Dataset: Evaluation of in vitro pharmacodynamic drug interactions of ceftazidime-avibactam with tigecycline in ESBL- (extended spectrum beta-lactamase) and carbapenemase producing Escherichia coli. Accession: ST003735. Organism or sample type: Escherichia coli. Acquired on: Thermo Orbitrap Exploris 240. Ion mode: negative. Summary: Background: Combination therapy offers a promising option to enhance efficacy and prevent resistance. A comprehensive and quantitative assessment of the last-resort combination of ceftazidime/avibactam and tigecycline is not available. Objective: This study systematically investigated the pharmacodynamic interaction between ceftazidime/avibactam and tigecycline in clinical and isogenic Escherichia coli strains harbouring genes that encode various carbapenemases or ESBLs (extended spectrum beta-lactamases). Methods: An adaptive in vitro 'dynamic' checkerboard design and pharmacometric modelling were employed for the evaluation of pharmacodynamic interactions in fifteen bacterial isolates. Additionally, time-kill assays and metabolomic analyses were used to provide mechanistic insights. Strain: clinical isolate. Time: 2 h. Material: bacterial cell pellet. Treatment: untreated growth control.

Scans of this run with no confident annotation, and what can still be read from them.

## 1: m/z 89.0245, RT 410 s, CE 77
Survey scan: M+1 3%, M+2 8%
ms2 = [(41.0033, 7, "C2HO- loss of CH4O2"), (43.0190, 42, "C2H3O- loss of CH2O2"), (62.5362, 5), (89.0246, 100, "C3H5O3- precursor")]
Best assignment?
The ion is C3H5O3-. Confidence 1.00.

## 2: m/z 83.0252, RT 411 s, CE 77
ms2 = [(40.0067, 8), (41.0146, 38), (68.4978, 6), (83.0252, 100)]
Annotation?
Ion C3H3N2O-, likely [M-H]- of C3H4N2O; structure open. Confidence 0.98.
Chance of each structure for C3H4N2O [M-H]-: 0.45 N-cyanoacetamide, CC(=O)NC#N; 0.55 other

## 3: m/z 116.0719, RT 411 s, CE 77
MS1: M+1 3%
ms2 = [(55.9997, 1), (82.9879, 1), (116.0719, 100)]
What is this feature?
The ion is C5H10NO2-. A better scan would help confirm this.

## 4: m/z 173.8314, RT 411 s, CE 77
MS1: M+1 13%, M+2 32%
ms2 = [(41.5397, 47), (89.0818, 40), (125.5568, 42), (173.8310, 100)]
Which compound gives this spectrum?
Reads as inorganic or metal-containing ion. A better scan would help confirm this. Confidence 0.78.

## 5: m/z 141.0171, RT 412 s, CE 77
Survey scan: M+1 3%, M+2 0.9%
ms2 = [(59.0139, 100, "C2H3O2- loss of C2H3NaO2")]
Best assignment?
Tentative composition C4H6NaO4-. This ion alone may not settle the call. Confidence 0.87.

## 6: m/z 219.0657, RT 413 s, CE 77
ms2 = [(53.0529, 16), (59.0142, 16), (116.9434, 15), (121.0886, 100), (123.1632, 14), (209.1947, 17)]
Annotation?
Neutral losses: H3PO4 to 121.0886.

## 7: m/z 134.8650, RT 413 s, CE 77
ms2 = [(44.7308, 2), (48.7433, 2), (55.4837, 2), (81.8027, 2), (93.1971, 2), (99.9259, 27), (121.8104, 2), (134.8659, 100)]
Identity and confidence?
Reads as inorganic or metal-containing ion. A better scan would help confirm this. Confidence 0.78. The spectrum may be mixed.

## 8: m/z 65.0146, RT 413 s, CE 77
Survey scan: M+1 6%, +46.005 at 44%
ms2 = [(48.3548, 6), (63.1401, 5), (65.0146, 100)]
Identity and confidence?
Tentative composition C3HN2-. A better scan would help confirm this.
